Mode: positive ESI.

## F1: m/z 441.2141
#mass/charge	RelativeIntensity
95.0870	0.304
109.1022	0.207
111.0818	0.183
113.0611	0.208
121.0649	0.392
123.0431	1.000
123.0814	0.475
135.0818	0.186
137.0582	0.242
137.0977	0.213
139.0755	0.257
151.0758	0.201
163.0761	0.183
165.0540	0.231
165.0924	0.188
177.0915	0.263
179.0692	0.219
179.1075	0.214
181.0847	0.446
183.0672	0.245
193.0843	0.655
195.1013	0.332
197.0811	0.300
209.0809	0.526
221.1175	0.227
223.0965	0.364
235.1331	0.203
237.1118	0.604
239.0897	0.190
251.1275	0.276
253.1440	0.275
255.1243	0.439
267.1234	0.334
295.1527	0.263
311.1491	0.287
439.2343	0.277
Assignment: Small ions: 137.0977 C9H13O+, 135.0818 C9H11O+, 113.0611 C6H9O2+, 111.0818 C7H11O+, 109.1022 C8H13+, 95.0870 C7H11+. Candidate ion formulas, none certain: C23H29N4O5+ (96% of fragment height). Retention 10.2 min.

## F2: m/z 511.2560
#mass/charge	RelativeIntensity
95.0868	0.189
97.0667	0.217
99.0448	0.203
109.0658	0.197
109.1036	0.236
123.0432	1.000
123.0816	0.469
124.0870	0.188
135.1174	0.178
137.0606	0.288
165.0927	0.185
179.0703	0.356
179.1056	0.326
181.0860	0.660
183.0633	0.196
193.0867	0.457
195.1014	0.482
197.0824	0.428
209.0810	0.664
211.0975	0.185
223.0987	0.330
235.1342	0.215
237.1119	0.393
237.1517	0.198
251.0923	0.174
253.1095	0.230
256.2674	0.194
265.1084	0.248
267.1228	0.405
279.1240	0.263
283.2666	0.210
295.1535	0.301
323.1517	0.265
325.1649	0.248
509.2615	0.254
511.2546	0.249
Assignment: Small ions: 135.1174 C10H15+, 123.0816 C8H11O+, 95.0868 C7H11+. Candidate ion formulas, none certain: C26H39O10+ (92% of fragment height). Retention 10.2 min.

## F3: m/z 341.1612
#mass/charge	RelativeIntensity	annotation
83.0881	0.095
97.0662	0.265	C6H9O+
99.0455	0.121	C5H7O2+
101.0620	0.125
109.1023	0.384	C8H13+
111.0431	0.129	C6H7O2+
119.0876	0.198
121.0632	0.109
121.1032	0.240
123.0426	0.280
123.0822	0.447
123.1164	0.152	C9H15+
125.0966	0.153	C8H13O+
135.0829	0.099
137.0575	0.121
137.0977	0.177	C9H13O+
139.0776	0.156
149.0987	0.192
151.1147	0.104
169.0882	0.154
177.1314	0.100
179.1091	0.125
181.0855	0.220	C10H13O3+ loss of C7H12O4
183.0640	0.362	C9H11O4+ loss of C8H14O3
191.1078	0.112	C12H15O2+ loss of C5H10O5
193.0868	0.102	C11H13O3+ loss of C6H12O4
195.1020	0.156	C11H15O3+ loss of C6H10O4
207.1034	0.111	C12H15O3+ loss of C5H10O4
209.0809	1.000	C11H13O4+ loss of C6H12O3
211.0948	0.102
255.1237	0.224	C13H19O5+ loss of C4H6O2
265.1079	0.112	C14H17O5+ loss of C3H8O2
311.1155	0.118	C15H19O7+ loss of C2H6
339.1429	0.234
339.1847	0.123
341.1630	0.196	C17H25O7+ precursor
Assignment: Tentative composition C17H25O7+. A better scan would help confirm this. (p = 0.61). Retention 10.1 min.

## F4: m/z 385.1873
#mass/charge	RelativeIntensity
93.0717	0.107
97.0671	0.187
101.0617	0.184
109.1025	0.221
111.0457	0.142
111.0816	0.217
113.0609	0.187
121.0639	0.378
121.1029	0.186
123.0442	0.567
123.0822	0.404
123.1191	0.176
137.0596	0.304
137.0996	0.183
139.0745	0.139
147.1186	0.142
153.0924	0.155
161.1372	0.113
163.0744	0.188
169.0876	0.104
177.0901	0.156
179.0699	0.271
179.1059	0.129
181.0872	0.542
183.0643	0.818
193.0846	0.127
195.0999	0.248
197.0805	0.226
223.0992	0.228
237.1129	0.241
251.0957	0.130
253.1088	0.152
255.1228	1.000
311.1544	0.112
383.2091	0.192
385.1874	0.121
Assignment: Small ions: 113.0609 C6H9O2+, 111.0816 C7H11O+, 109.1025 C8H13+. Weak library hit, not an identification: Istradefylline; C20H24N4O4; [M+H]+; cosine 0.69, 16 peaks. Retention 10.1 min.

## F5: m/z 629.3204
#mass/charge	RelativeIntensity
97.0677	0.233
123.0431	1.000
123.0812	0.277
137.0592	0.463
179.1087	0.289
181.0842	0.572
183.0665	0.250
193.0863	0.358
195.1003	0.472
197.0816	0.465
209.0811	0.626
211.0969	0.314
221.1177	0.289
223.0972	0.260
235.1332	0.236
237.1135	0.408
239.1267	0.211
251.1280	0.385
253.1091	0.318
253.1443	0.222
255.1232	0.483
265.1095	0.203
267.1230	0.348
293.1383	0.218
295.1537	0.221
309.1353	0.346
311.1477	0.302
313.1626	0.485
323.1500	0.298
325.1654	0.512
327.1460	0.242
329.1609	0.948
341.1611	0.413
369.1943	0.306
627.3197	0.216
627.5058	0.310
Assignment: Candidate ion formulas, none certain: C31H49O13+ (90% of fragment height). Retention 10.2 min.

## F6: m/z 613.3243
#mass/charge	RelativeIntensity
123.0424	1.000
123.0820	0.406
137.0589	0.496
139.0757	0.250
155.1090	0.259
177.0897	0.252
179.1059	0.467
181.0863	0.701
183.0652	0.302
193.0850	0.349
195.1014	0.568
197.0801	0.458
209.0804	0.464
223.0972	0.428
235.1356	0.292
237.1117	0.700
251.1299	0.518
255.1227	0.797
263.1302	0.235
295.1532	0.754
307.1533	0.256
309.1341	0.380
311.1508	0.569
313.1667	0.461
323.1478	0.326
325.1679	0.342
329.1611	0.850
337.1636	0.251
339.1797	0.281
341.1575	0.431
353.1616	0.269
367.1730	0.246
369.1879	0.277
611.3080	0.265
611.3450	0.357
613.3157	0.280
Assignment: Small ions: 123.0820 C8H11O+. Retention 10.3 min.

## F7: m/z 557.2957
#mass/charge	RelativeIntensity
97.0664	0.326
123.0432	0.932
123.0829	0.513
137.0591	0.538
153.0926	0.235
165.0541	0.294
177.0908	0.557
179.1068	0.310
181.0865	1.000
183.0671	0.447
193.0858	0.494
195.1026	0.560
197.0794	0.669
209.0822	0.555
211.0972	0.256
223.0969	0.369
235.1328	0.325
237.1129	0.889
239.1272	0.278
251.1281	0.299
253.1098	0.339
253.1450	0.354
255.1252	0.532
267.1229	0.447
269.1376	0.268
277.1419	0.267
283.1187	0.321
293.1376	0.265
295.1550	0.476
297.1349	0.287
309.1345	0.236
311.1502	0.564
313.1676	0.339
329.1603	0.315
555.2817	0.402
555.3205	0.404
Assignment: Small ions: 97.0664 C6H9O+. Retention 10.1 min.

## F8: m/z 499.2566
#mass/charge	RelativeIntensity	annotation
97.0660	0.175	C6H9O+
109.0662	0.210	C7H9O+
111.0807	0.166	C7H11O+
121.0637	0.187
123.0433	1.000
123.0820	0.713	C8H11O+
124.0875	0.217
137.0592	0.465	C8H9O2+
137.0979	0.155
153.0943	0.161
165.0535	0.197	C7H10NaO3+
165.0923	0.214	C10H13O2+
177.0910	0.219	C11H13O2+
179.0697	0.366
179.1062	0.186
181.0865	0.803	C10H13O3+
183.0645	0.277
193.0871	0.349	C11H13O3+
193.1235	0.157	C12H17O2+
195.1019	0.336	C11H15O3+
197.0809	0.436	C10H13O4+
209.0815	0.354	C11H13O4+
221.1180	0.214	C13H17O3+
223.0968	0.248	C12H15O4+
235.1309	0.397	C12H20NaO3+
237.1124	0.670	C13H17O4+
249.1129	0.168	C14H17O4+
251.0918	0.183	C13H15O5+
251.1268	0.205
253.1063	0.272
255.1230	0.468
293.1364	0.213	C14H22NaO5+
295.1544	0.299
497.2369	0.245
497.2733	0.184
499.2549	0.350	C23H40NaO10+ precursor
Assignment: Tentative composition C23H40NaO10+. (p = 0.56). Retention 10.4 min.

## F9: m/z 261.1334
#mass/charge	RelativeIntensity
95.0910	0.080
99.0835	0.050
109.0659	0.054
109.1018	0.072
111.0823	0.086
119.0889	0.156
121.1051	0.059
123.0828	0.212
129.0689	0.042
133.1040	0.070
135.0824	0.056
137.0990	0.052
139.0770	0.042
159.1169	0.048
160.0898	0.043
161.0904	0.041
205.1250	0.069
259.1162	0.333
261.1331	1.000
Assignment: Small ions: 139.0770 C8H11O2+, 109.1018 C8H13+, 109.0659 C7H9O+. Retention 10.3 min.

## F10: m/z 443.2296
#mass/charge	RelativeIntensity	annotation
97.0661	0.197	C6H9O+
109.0659	0.150	C7H9O+
109.1044	0.135
111.0816	0.157	C7H11O+
113.0614	0.151
121.0630	0.229	C6H10NaO+
123.0432	1.000
123.0823	0.423
123.1190	0.134
125.0233	0.173	C6H5O3+
137.0585	0.271	C6H10NaO2+
138.0656	0.159
139.0751	0.223	C8H11O2+
151.0763	0.159	C9H11O2+
165.0551	0.284	C9H9O3+
177.0909	0.165	C11H13O2+
179.0693	0.239
179.1083	0.167	C11H15O2+
181.0859	0.427	C10H13O3+
183.0656	0.218	C9H11O4+
193.0863	0.202	C11H13O3+
195.1018	0.237	C11H15O3+
197.0803	0.417
209.0811	0.218	C11H13O4+
221.1178	0.139	C13H17O3+
223.0960	0.231
237.1116	0.473
237.1488	0.171	C14H21O3+
251.1295	0.159
253.1048	0.151	C11H18NaO5+ loss of C9H18O4
255.1243	0.480	C13H19O5+ loss of C7H17NaO4
295.1546	0.287	C14H24NaO5+ loss of C6H12O4
309.1721	0.144	C17H25O5+ loss of C3H11NaO4
311.1509	0.204
369.1904	0.141
443.2285	0.184	C20H36NaO9+ precursor
Assignment: Tentative composition C20H36NaO9+. A better scan would help confirm this. (p = 0.65). Retention 10.1 min.

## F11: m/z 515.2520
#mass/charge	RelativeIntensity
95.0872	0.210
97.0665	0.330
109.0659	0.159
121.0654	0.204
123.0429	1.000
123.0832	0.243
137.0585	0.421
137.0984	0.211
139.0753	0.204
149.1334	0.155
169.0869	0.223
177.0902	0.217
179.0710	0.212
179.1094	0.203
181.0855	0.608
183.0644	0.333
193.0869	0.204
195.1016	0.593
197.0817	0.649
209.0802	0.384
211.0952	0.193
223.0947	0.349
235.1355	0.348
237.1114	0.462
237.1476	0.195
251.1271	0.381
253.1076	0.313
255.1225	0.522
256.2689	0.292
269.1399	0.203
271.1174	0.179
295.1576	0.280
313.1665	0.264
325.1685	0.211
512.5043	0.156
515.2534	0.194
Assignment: Small ions: 149.1334 C11H17+, 109.0659 C7H9O+. Retention 10.0 min.

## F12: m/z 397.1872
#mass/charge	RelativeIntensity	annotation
95.0852	0.143	C7H11+
97.0663	0.200	C6H9O+
109.0665	0.248
109.1037	0.264
111.0803	0.168	C7H11O+
121.1025	0.139	C9H13+
123.0436	0.494	C7H7O2+
123.0811	0.507	C8H11O+
123.1177	0.175	C9H15+
124.0867	0.176
135.0810	0.163	C9H11O+
137.0591	0.236	C8H9O2+
137.0979	0.218
151.1487	0.152	C11H19+
179.0712	0.158	C10H11O3+
179.1043	0.170	C9H16NaO2+
181.0836	0.208	C8H14NaO3+
183.0640	0.157
193.0880	0.150	C11H13O3+
195.1036	0.161	C11H15O3+
207.1015	0.157	C12H15O3+ loss of C6H15NaO5
209.0822	0.654	C11H13O4+ loss of C7H17NaO4
211.0953	0.185
223.0965	0.250
235.1314	0.163	C12H20NaO3+ loss of C6H10O5
237.1125	0.405	C13H17O4+ loss of C5H13NaO4
249.1107	0.152	C12H18NaO4+ loss of C6H12O4
251.0912	0.165	C11H16NaO5+ loss of C7H14O3
251.1304	0.191	C14H19O4+ loss of C4H11NaO4
267.1219	0.306
283.1201	0.157	C14H19O6+ loss of C4H11NaO2
394.3506	1.000
395.1745	0.143
395.2055	0.166
395.3585	0.448
397.1883	0.245	C18H30NaO8+ precursor
Assignment: Tentative composition C18H30NaO8+. A better scan would help confirm this. (p = 0.73). Retention 10.3 min.

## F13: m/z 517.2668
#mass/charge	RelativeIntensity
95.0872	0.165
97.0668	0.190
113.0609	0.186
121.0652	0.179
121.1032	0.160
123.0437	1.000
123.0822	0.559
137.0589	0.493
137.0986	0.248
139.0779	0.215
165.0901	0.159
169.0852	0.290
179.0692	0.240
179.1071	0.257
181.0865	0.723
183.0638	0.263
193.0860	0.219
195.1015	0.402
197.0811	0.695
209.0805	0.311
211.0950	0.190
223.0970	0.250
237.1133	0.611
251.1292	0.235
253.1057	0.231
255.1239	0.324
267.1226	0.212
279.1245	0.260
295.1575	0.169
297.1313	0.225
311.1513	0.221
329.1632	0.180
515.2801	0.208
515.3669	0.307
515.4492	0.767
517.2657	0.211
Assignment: Small ions: 113.0609 C6H9O2+. Retention 10.3 min.

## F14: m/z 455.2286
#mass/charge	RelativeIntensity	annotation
97.0658	0.307	C6H9O+
107.0865	0.155	C8H11+
121.0642	0.288	C8H9O+
121.1026	0.212	C9H13+
123.0436	1.000	C7H7O2+
123.0822	0.545
124.0861	0.188
137.0590	0.251
163.0753	0.245	C10H11O2+
165.0544	0.171	C9H9O3+
165.0921	0.162	C10H13O2+
179.0700	0.214	C10H11O3+
179.1075	0.263	C11H15O2+
181.0852	0.282
183.0647	0.209
187.0393	0.789	C11H7O3+
193.0857	0.348	C11H13O3+
195.1009	0.344
197.0825	0.312	C10H13O4+
209.0812	0.677	C11H13O4+
221.1214	0.169
223.0988	0.328	C12H15O4+
237.1127	0.537	C13H17O4+
249.1146	0.196	C14H17O4+
251.1324	0.191
253.1076	0.178	C13H17O5+
255.1251	0.348	C13H19O5+
265.1084	0.252
267.1240	0.415	C14H19O5+ loss of C7H17NaO4
283.1177	0.211
295.1524	0.201
323.1498	0.206	C15H24NaO6+ loss of C6H12O3
325.1671	0.269	C17H25O6+ loss of C4H11NaO3
453.2130	0.191
453.2495	0.238
455.2264	0.278	C21H36NaO9+ precursor
Assignment: Likely formula C21H36O9 ([M+Na]+, ion C21H36NaO9+). A better scan would help confirm this. (p = 0.82). Retention 10.3 min.

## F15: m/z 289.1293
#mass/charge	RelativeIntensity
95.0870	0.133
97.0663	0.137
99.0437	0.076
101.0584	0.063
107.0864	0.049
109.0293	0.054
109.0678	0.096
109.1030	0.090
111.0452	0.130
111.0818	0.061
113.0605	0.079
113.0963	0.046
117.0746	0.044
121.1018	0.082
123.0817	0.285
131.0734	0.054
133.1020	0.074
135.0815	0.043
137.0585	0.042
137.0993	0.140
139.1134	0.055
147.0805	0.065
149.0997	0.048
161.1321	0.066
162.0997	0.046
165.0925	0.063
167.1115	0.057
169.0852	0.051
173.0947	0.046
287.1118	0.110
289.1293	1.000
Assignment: Mass differences fit C6H8O6 to 113.0963. Small ions: 139.1134 C9H15O+, 123.0817 C8H11O+, 121.1018 C9H13+, 111.0818 C7H11O+, 111.0452 C6H7O2+, 107.0864 C8H11+, 97.0663 C6H9O+, 95.0870 C7H11+. Retention 10.2 min.

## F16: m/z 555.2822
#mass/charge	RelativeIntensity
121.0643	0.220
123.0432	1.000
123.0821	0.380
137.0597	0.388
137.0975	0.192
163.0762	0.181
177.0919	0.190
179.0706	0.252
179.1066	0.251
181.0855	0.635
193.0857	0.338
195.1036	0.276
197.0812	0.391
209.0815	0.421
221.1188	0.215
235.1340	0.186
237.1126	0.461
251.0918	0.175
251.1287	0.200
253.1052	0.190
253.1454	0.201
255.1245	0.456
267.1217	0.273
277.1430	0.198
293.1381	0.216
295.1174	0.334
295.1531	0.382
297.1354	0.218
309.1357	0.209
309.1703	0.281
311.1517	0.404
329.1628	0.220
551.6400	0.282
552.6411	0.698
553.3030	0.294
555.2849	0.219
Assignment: Small ions: 137.0975 C9H13O+, 123.0821 C8H11O+. Retention 10.0 min.

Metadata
Organism: Homo sapiens
Mass spectrometer: maXis
Study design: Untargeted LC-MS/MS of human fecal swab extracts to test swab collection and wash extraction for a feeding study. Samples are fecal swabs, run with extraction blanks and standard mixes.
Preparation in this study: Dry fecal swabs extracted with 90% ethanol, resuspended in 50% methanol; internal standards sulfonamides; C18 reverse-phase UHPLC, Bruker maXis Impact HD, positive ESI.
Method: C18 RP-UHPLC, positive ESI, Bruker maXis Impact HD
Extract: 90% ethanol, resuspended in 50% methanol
Material: feces (swab extract)
Project: feeding study
